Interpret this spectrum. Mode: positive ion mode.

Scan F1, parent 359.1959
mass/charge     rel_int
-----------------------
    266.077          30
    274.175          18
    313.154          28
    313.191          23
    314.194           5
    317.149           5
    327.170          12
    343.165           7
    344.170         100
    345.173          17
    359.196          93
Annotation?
Precursor loses CH4O to 327.170, CH2O2 to 313.191, C2H6O to 313.154. No formula scored well. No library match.
